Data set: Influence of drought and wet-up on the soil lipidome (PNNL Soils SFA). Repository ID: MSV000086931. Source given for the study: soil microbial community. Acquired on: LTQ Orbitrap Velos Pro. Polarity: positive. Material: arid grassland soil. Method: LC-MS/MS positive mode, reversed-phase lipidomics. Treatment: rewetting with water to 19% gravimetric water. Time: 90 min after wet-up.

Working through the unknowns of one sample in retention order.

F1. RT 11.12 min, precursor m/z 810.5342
181.028 (293), 199.020 (537), 379.277 (102), 396.028 (49), 397.194 (999, C31H25+), 577.355 (84, C29H53O11+), 595.372 (275, C32H53NO9+•), 742.507 (40, C40H72NO11+ (C4H4O lost)), 774.620 (65), 775.605 (71), 792.650 (416), 793.568 (172)
Annotation: The ion is C44H76NO12+. A better scan would help confirm this. (p = 0.98)

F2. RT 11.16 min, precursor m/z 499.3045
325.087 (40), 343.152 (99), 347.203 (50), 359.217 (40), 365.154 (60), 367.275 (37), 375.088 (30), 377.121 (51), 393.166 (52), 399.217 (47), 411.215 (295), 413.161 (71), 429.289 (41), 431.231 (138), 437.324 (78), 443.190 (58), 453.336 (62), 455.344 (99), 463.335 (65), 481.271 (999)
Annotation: The ion is C30H43O6+. A better scan would help confirm this. Much of the strong signal is not assigned to this ion.

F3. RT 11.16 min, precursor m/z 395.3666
95.085 (40, C7H11+), 97.101 (26, C7H13+), 107.085 (21, C8H11+), 109.101 (41, C8H13+), 111.116 (25, C8H15+), 123.117 (31, C9H15+), 133.101 (62, C10H13+), 135.117 (23, C10H15+), 137.133 (21, C10H17+), 145.101 (111, C11H13+), 147.117 (89, C11H15+), 149.132 (23, C11H17+), 159.117 (115, C12H15+), 161.132 (35, C12H17+), 173.132 (47, C13H17+), 187.148 (21, C14H19+), 199.148 (22, C15H19+), 213.163 (21, C16H21+), 241.195 (33, C18H25+), 247.242 (23, C18H31+), 255.210 (32, C19H27+), 395.366 (999, C29H47+ (precursor))
Annotation: Ion formula probably C29H47+. Likely class: Steroids and steroid derivatives. (p = 0.88).
Structure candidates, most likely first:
  Ikshusterol, CCC(CCC(C)C1CCC2C3C(O)C=C4CC(O)CCC4(C)C3CCC12C)C(C)C as [M+H-2H2O]+ (19%)
  Stigmast-4-ene-3,6-diol, CCC(CCC(C)C1CCC2C3CC(O)C4=CC(O)CCC4(C)C3CCC12C)C(C)C as [M+H-2H2O]+ (4%)
  CCC(CCC(C)C1CCC2C3C=CC4=CC=CCC4(C)C3CCC12C)C(C)C as [M+H]+ (4%)
  other (73%)

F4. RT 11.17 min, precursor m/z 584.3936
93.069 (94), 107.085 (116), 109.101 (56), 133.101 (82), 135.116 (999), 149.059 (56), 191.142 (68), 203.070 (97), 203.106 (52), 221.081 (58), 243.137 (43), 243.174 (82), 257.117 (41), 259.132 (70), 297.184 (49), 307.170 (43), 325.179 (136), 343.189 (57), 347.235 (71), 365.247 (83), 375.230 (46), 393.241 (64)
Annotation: Tentative formulas, best first: C35H54NO6+ (score 0.76, explains 96%). If C35H54NO6+: fragments: 393.241 C26H33O3+, 365.247 C25H33O2+, 347.235 C25H31O+, 343.189 C21H27O4+, 325.179 C21H25O3+, 297.184 C20H25O2+, 259.132 C16H19O3+, 257.117 C16H17O3+, 243.174 C17H23O+, 243.137 C16H19O2+, 221.081 C12H13O4+, 203.106 C13H15O2+, 203.070 C12H11O3+, 191.142 C13H19O+, 149.059 C9H9O2+, 135.116 C10H15+, 133.101 C10H13+, 109.101 C8H13+, 107.085 C8H11+, 93.069 C7H9+.

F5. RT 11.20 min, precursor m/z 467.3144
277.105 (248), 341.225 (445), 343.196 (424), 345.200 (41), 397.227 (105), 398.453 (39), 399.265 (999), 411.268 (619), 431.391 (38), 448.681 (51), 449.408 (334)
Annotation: Ion formula probably C30H43O4+. A better scan would help confirm this.

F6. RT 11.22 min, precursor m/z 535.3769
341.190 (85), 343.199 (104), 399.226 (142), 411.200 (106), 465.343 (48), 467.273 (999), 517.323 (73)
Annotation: Ion formula probably C35H51O4+. A better scan would help confirm this. Much of the strong signal is not assigned to this ion.

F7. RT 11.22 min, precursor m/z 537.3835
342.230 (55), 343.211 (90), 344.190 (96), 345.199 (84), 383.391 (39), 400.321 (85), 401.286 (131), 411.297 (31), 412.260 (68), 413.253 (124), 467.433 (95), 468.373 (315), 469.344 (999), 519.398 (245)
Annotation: Ion formula probably C35H51O4+. What was isolated is the M+2 isotope of that ion. (p = 0.61)

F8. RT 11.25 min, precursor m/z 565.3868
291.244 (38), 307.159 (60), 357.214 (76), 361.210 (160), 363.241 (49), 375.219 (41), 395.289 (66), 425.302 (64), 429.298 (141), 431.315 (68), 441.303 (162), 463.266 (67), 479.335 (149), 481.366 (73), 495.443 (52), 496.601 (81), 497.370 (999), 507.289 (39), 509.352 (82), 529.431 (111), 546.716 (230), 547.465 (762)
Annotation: Ion formula probably C36H53O5+. A better scan would help confirm this. Much of the strong signal is not assigned to this ion.

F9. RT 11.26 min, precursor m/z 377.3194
95.085 (6, C7H11+), 97.101 (5), 107.085 (6, C8H11+), 109.101 (7, C8H13+), 111.117 (8, C8H15+), 121.101 (5), 123.117 (7, C9H15+), 135.117 (10, C10H15+), 149.132 (16, C11H17+), 155.085 (6, C12H11+), 157.101 (105, C12H13+), 159.117 (140, C12H15+), 171.117 (45, C13H15+), 173.132 (6, C13H17+), 185.132 (8, C14H17+), 197.132 (15, C15H17+), 199.148 (6, C15H19+), 211.148 (6, C16H19+), 251.180 (16, C19H23+), 253.195 (35, C19H25+), 293.226 (5), 377.319 (999, C28H41+ (precursor))
Annotation: Ion formula probably C28H41+. (p = 0.75)

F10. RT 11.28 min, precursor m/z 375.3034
95.085 (6, C7H11+), 109.101 (6, C8H13+), 125.132 (7, C9H17+), 157.101 (20, C12H13+), 159.116 (6), 195.117 (11, C15H15+), 197.132 (8, C15H17+), 209.132 (20, C16H17+), 211.148 (13, C16H19+), 221.132 (6, C17H17+), 223.148 (33, C17H19+), 235.148 (11, C18H19+), 249.163 (150, C19H21+), 250.171 (71, C19H22+•), 251.179 (112, C19H23+), 263.178 (8, C20H23+), 277.195 (14, C21H25+ (C7H14 lost)), 291.210 (16, C22H27+ (C6H12 lost)), 305.226 (15, C23H29+ (C5H10 lost)), 375.304 (999, C28H39+ (precursor))
Annotation: The ion is C28H39+. A better scan would help confirm this. (p = 0.93)

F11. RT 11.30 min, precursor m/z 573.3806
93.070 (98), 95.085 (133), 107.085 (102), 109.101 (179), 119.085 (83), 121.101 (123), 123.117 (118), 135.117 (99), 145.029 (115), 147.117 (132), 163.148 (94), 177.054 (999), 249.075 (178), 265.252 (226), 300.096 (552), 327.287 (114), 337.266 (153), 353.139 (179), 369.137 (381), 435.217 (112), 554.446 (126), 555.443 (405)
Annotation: By mass alone: 163.148 C12H19+, 147.117 C11H15+, 135.117 C10H15+, 123.117 C9H15+, 121.101 C9H13+, 119.085 C9H11+, 109.101 C8H13+, 107.085 C8H11+, 95.085 C7H11+, 93.070 C7H9+.

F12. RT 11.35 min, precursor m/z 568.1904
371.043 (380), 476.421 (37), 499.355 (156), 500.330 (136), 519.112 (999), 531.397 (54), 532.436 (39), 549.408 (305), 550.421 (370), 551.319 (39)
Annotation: Reads as siloxane background ion. A better scan would help confirm this. (p = 0.93)

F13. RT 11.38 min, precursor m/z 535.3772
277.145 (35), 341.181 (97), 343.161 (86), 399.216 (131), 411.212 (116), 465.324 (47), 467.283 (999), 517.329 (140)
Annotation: Ion formula probably C35H51O4+. A better scan would help confirm this. Much of the strong signal is not assigned to this ion.

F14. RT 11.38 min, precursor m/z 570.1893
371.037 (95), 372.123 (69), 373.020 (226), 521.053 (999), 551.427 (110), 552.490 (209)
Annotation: Ion formula probably C28H32N3O8S+. Much of the strong signal is not assigned to this ion.

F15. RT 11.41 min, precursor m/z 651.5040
132.102 (37), 185.165 (154, C10H21N2O+), 199.180 (48, C11H23N2O+), 213.159 (68, C11H21N2O2+), 227.175 (35), 231.170 (189, C11H23N2O3+), 308.258 (48, C19H34NO2+), 326.268 (37), 393.347 (712, C24H45N2O2+), 421.342 (999, C25H45N2O3+), 439.352 (64, C25H47N2O4+), 651.498 (59, C36H67N4O6+ (precursor))
Annotation: Ion formula probably C36H67N4O6+. (p = 0.64)
